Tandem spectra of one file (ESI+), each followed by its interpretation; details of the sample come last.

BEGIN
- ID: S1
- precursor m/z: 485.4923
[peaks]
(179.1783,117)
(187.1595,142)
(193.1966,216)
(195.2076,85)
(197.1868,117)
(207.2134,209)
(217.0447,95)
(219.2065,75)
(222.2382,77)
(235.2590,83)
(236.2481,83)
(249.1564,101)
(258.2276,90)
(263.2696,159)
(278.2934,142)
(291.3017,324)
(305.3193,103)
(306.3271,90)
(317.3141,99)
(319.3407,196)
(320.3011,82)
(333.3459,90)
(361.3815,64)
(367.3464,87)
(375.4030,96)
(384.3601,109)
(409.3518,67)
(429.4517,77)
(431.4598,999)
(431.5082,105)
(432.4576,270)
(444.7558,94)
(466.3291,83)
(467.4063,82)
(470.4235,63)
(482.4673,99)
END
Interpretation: Tentative composition C31H65O3+. Observed at 10.4 min.

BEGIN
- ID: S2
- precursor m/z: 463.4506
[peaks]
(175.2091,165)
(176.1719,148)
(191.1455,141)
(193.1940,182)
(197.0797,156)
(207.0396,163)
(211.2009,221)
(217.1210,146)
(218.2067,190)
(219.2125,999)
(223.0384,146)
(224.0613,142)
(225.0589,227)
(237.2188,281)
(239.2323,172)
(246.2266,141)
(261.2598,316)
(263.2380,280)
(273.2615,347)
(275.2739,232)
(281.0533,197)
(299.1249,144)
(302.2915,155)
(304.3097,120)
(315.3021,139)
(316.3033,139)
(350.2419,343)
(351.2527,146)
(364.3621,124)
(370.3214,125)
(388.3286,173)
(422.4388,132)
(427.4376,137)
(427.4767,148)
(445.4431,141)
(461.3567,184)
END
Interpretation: Tentative composition C31H59O2+. Much of the strong signal is not assigned to this ion. Observed at 10.0 min.

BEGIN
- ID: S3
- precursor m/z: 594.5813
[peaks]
(310.3106,999) (C20H40NO+)
(311.3134,233)
(533.2453,25)
(534.2598,22)
(592.2671,24)
(592.5522,23)
(592.5702,28)
END
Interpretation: Ion formula C38H76NO3+; adduct and structure open. A better scan would help confirm this. Observed at 10.0 min.
Candidates for C38H75NO3 [M+H]+, with the chance of each: 2-(octadecanoylamino)ethyl octadecanoate, CCCCCCCCCCCCCCCCCC(=O)NCCOC(=O)CCCCCCCCCCCCCCCCC 0.12; N-(2-hydroxyethyl)-N-octadecanoyloctadecanamide, CCCCCCCCCCCCCCCCCC(=O)N(CCO)C(=O)CCCCCCCCCCCCCCCCC 0.06; something else 0.82

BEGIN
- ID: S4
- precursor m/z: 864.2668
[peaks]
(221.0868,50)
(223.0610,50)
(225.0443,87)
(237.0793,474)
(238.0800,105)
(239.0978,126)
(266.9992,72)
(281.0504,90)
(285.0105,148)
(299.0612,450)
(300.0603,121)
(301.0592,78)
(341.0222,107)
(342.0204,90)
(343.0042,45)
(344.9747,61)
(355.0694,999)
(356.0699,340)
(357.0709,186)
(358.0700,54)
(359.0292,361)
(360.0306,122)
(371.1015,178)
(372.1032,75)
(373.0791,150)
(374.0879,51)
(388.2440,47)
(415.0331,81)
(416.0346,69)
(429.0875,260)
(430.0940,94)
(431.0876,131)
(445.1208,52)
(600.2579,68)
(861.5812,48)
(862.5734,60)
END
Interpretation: Likely siloxane background ion. Observed at 10.6 min.

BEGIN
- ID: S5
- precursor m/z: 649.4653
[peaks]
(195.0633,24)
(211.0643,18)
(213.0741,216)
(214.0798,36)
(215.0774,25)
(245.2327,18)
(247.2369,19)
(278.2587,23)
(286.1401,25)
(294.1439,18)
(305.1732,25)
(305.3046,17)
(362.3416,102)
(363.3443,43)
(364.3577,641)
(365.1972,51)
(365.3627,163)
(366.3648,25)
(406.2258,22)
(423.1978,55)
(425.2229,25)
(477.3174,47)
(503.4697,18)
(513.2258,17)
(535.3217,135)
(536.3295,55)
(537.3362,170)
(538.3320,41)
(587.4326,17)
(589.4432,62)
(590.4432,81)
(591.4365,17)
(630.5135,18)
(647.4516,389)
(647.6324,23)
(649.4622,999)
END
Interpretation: Tentative composition C36H66NaO8+. This ion alone may not settle the call. Observed at 10.3 min.

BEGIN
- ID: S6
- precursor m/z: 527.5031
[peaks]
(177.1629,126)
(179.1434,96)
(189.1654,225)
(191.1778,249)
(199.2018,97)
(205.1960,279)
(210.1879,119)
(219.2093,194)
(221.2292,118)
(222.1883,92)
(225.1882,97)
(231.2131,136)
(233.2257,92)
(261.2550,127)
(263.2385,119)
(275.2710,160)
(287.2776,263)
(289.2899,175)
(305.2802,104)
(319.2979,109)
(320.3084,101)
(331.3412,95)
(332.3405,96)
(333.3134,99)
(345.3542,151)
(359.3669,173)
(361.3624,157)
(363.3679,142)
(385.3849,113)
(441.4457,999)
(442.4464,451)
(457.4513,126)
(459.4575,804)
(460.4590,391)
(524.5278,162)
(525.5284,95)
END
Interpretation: Tentative composition C33H67O4+. Observed at 10.5 min.

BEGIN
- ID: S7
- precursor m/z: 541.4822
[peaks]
(207.2166,72)
(217.1920,97)
(218.2032,78)
(219.2068,57)
(235.2036,277)
(237.1840,78) (C15H25O2+)
(247.2343,53)
(251.2028,54)
(262.2643,47)
(275.2638,53)
(276.2811,47)
(287.2719,48) (C21H35+)
(317.3247,64)
(331.3308,76)
(361.3495,85)
(363.3223,73)
(373.3449,46)
(387.3639,57)
(391.3808,50)
(413.3823,48)
(417.3719,57)
(451.4312,90) (C33H55+)
(452.4311,50)
(459.4481,73)
(469.4394,573) (C33H57O+)
(470.4402,187)
(487.4513,999) (C33H59O2+)
(488.4581,461) (C33H60O2+•)
(489.4515,83) (C29H61O5+)
(505.4583,244)
(506.4934,57)
(538.5307,86)
(539.4135,149)
(539.4647,59)
(539.5351,50)
(539.5603,54)
END
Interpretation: Tentative composition C33H65O5+. Observed at 10.1 min.

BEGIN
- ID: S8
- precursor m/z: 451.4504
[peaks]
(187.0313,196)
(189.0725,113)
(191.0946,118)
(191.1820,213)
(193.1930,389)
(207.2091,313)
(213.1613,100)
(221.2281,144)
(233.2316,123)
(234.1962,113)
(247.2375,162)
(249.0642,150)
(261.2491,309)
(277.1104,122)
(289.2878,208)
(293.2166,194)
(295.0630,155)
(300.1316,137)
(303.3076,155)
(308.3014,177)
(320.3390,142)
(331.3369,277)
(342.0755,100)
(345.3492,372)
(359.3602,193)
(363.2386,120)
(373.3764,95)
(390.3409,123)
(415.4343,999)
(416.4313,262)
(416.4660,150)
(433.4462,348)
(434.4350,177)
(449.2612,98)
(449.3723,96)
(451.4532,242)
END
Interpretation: Tentative composition C30H59O2+. A better scan would help confirm this. Much of the strong signal is not assigned to this ion. Observed at 10.2 min.

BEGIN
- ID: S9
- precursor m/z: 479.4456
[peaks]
(175.1474,112) (C13H19+)
(175.1895,21)
(177.1620,31)
(179.1430,53) (C12H19O+)
(189.1653,77)
(191.1801,45) (C14H23+)
(193.1533,33)
(201.1569,21)
(207.2117,392)
(208.2156,40)
(217.1950,999) (C16H25+)
(217.2349,39)
(218.1981,193)
(225.2208,75) (C15H29O+)
(235.2046,802) (C16H27O+)
(236.2111,131)
(237.2159,83)
(253.2141,28)
(259.2441,70)
(260.2411,24)
(273.2573,52)
(275.2735,147) (C20H35+)
(276.2833,26)
(285.2546,41)
(301.2924,26)
(425.4133,131) (C31H53+)
(443.4301,60)
(444.4242,32)
END
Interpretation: Tentative composition C31H59O3+. Observed at 10.0 min.

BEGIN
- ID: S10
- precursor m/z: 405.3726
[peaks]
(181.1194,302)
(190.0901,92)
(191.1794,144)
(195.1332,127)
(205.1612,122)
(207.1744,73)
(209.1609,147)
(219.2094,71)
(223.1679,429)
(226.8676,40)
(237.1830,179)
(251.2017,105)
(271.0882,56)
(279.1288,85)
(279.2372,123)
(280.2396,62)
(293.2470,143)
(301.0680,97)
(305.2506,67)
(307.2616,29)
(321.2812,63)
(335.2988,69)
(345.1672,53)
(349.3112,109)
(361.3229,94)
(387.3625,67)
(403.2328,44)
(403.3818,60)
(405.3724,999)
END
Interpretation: Tentative composition C27H49O2+. Observed at 10.3 min.

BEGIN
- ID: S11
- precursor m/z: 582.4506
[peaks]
(175.1169,162)
(203.1798,157) (C15H23+)
(206.1004,197)
(210.0937,111)
(223.0626,102) (C14H9NO2+•)
(224.0810,127)
(241.1432,125) (C13H21O4+)
(254.1236,202)
(255.1257,108) (C16H17NO2+•)
(266.1088,211)
(273.1940,122)
(275.1064,108) (C19H15O2+)
(285.1177,104)
(288.2854,112)
(293.1524,99) (C20H21O2+)
(296.2501,103) (C22H32+•)
(310.3180,102)
(313.2764,136) (C22H35N+•)
(350.1891,125)
(356.3475,233)
(370.3483,540) (C26H44N+)
(371.3479,149)
(397.3443,109) (C28H45O+)
(409.3496,111)
(410.0328,105)
(415.3558,108) (C28H47O2+)
(467.3144,100) (C30H43O4+)
(474.3655,109)
(483.4347,170)
(495.4316,107)
(519.5444,105)
(532.4135,948) (C36H54NO2+)
(533.4225,999) (C36H55NO2+•)
(580.5564,184)
(580.6024,125)
(582.4543,139) (C37H60NO4+ precursor)
END
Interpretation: Tentative composition C37H60NO4+. Observed at 10.3 min.

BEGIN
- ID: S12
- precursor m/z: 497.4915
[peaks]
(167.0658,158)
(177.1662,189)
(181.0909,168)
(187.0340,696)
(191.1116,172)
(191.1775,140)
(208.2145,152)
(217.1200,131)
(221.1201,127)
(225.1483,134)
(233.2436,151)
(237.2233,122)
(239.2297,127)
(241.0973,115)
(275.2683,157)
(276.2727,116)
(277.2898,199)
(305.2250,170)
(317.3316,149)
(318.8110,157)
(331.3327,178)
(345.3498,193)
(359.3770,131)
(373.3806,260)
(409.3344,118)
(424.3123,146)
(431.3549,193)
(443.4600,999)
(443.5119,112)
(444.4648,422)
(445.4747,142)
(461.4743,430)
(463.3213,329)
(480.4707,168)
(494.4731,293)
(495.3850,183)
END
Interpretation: Tentative composition C32H65O3+. Much of the strong signal is not assigned to this ion. Observed at 10.2 min.

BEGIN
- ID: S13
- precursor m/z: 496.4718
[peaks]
(179.1796,21)
(189.1629,32)
(193.1542,25)
(193.1966,22)
(207.2104,291) (C15H27+)
(208.2131,50)
(217.1949,999) (C16H25+)
(218.2003,131)
(225.2201,51) (C15H29O+)
(235.2049,834) (C16H27O+)
(236.2120,91)
(259.2407,54) (C19H31+)
(273.2643,37)
(275.2731,112)
(276.2748,38)
(425.4112,61)
(443.4250,90) (C31H55O+)
(444.4294,45)
END
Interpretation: C31H62NO3+; most likely C31H58O3 as [M+NH4]+. No structure assigned. Observed at 10.0 min.

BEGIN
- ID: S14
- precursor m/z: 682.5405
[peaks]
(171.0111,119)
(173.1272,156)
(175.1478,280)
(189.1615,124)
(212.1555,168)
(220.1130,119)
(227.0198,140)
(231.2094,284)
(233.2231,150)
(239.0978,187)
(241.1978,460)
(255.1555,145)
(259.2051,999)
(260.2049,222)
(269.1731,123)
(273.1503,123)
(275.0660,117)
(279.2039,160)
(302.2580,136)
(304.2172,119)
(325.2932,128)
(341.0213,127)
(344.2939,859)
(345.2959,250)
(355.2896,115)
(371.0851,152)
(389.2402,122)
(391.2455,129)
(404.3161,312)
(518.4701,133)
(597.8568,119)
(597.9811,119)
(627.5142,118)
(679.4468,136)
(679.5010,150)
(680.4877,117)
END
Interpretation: Tentative composition C43H72NO5+. Observed at 10.3 min.

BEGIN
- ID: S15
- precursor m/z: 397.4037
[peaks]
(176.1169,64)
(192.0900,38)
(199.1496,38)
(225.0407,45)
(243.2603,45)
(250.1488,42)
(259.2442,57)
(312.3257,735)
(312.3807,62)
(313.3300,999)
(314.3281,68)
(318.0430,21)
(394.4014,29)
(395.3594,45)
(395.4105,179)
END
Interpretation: Tentative composition C26H53O2+. Much of the strong signal is not assigned to this ion. Observed at 10.2 min.

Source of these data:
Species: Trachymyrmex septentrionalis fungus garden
MS platform: maXis
Study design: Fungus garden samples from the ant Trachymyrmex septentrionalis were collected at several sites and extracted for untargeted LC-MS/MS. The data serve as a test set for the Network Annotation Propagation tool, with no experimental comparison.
Method: C18 reversed phase, ESI, maXis Q-TOF
Extract: dichloromethane/methanol
Material: fungus garden
Data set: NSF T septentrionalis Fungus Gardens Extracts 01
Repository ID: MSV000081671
